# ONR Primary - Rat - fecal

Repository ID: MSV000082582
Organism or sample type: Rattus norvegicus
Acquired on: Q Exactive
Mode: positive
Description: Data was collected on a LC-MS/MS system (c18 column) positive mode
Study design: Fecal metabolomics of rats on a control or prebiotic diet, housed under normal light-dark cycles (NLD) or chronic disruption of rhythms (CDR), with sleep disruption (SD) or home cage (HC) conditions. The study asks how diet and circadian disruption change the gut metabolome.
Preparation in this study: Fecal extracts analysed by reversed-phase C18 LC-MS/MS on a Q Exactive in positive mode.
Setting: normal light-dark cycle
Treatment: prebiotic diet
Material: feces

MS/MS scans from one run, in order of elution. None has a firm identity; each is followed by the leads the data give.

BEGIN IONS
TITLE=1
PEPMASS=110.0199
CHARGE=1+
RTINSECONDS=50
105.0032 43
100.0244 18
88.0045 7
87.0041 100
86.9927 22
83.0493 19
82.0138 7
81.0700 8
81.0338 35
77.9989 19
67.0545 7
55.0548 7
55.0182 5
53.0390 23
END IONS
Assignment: Probably not a sample metabolite as such: magnesium adduct ion, MgC2H4N3O+. This scan alone may not settle the call.

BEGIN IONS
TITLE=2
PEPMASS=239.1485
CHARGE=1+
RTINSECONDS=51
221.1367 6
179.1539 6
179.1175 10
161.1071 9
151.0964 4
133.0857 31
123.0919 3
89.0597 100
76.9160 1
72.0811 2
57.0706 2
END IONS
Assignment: [M+H]+ of C10H22O6; best candidate, uncertain: pentaethylene glycol, OCCOCCOCCOCCOCCO.
Peaks:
  133.0857: C6H13O3+
  89.0597: C4H9O2+
Candidates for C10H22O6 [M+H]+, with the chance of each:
  pentaethylene glycol, OCCOCCOCCOCCOCCO (66%)
  none of these (34%)

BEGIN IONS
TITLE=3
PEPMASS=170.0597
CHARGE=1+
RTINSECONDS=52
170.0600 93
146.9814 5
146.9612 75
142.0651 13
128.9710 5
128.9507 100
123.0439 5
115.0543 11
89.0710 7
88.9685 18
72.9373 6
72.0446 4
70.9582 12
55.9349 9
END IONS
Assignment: Ion formula C11H8NO+; adduct and structure open. Possibly formed in the source. Much of the strong signal is not assigned to this ion.

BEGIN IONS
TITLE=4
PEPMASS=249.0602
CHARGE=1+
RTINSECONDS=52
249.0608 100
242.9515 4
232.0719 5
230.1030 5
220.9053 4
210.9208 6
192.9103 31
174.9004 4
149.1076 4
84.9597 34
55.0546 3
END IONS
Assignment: By mass alone: 55.0546 C4H7+. No confident formula. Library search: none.

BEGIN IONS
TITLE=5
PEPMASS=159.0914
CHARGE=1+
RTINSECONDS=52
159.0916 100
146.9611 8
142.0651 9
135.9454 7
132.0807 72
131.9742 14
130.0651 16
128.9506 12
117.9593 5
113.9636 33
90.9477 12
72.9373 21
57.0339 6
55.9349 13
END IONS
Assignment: Ion formula C10H11N2+; adduct and structure open.

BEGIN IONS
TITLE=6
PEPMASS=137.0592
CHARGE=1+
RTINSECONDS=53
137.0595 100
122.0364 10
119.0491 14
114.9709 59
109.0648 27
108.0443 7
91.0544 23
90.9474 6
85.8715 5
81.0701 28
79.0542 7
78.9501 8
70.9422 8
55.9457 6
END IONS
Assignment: Ion formula C8H9O2+; adduct and structure open.
Peaks:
  137.0595: C8H9O2+ precursor
  122.0364: C7H6O2+•
  119.0491: C8H7O+
  109.0648: C7H9O+
  91.0544: C7H7+
  81.0701: C6H9+
  79.0542: C6H7+
Candidates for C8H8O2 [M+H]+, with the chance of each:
  Phenylacetic acid, O=C(O)Cc1ccccc1 (13%)
  5-[(E)-but-2-enylidene]furan-2-one, CC=CC=C1C=CC(=O)O1 (3%)
  none of these (84%)

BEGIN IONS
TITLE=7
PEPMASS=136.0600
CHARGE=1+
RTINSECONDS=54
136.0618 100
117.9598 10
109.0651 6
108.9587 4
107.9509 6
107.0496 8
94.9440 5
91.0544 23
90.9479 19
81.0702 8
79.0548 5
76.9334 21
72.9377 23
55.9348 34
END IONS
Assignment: Best ion formula, uncertain: C4H10NO4+. Possibly formed in the source.

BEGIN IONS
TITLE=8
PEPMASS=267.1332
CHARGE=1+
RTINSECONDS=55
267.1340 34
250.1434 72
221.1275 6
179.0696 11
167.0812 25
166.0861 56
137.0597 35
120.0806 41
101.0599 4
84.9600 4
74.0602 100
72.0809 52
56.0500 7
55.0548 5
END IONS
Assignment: Likely H-Thr-Phe-OH, CC(O)C(N)C(=O)NC(Cc1ccccc1)C(=O)O or a close isomer (C13H18N2O4, [M+H]+). Class: Carboxylic acids and derivatives.
Peaks:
  267.1340: C13H19N2O4+ precursor
  221.1275: C12H17N2O2+
  179.0696: C10H11O3+
  167.0812: C8H11N2O2+
  166.0861: C9H12NO2+
  137.0597: C8H9O2+
  120.0806: C8H10N+
  74.0602: C3H8NO+
  72.0809: C4H10N+
  56.0500: C3H6N+
  55.0548: C4H7+
Candidates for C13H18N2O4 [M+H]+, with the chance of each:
  H-Thr-Phe-OH, CC(O)C(N)C(=O)NC(Cc1ccccc1)C(=O)O (81%)
  none of these (19%)

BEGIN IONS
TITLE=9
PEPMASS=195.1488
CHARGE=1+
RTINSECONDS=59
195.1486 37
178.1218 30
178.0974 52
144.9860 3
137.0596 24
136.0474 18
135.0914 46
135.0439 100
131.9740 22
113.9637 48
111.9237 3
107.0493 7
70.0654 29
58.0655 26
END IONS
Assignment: Ion C11H19N2O+, likely [M+NH4]+ of C11H15NO; structure open.

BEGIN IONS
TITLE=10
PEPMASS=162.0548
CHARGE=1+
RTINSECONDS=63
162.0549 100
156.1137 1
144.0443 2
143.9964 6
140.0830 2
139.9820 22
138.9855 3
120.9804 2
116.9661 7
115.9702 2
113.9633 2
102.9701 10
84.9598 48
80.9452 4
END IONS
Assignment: Probably not a sample metabolite as such: magnesium adduct ion, MgC3H12N3OS+.

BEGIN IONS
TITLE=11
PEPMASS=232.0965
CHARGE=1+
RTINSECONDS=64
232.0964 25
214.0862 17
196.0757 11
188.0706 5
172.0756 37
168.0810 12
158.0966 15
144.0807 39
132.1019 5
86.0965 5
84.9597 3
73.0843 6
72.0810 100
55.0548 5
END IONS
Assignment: Ion formula C13H14NO3+; adduct and structure open.
Peaks:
  232.0964: C13H14NO3+ precursor
  214.0862: C13H12NO2+
  196.0757: C13H10NO+
  188.0706: C11H10NO2+
  172.0756: C11H10NO+
  168.0810: C12H10N+
  158.0966: C11H12N+
  144.0807: C10H10N+
  55.0548: C4H7+

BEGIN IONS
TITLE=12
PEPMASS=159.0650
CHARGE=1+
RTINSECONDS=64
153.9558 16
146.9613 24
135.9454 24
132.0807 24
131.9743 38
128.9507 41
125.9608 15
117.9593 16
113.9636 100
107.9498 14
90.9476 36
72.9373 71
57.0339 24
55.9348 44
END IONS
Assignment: Best ion formula, uncertain: C7H11O4+. This spectrum alone may not be enough to confirm it. Much of the strong signal is not assigned to this ion.

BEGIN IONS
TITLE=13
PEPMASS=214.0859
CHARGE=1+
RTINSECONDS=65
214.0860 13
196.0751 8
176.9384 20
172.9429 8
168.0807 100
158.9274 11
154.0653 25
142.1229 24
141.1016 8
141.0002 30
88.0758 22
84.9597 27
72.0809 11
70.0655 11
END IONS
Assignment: Ion formula C13H12NO2+; adduct and structure open.

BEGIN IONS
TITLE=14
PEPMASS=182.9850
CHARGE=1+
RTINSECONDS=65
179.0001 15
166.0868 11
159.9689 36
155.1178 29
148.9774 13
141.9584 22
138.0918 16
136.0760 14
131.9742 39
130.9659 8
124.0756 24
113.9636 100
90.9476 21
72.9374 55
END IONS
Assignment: Likely inorganic or metal-containing ion.

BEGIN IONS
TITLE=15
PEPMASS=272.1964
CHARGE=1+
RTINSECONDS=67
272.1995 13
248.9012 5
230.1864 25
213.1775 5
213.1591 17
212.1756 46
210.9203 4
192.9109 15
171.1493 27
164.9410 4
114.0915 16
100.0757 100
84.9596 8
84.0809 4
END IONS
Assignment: [M+H]+ of C13H25N3O3; best candidate, uncertain: N-[4-[3-acetamidopropyl(acetyl)amino]butyl]acetamide, CC(=O)NCCCCN(CCCNC(C)=O)C(C)=O.
Peaks:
  272.1995: C13H26N3O3+ precursor
  230.1864: C11H24N3O2+
  213.1591: C11H21N2O2+
  212.1756: C11H22N3O+
  171.1493: C9H19N2O+
  114.0915: C6H12NO+
  100.0757: C5H10NO+
Candidates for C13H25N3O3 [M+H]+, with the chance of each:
  N-[4-[3-acetamidopropyl(acetyl)amino]butyl]acetamide, CC(=O)NCCCCN(CCCNC(C)=O)C(C)=O (56%)
  none of these (44%)
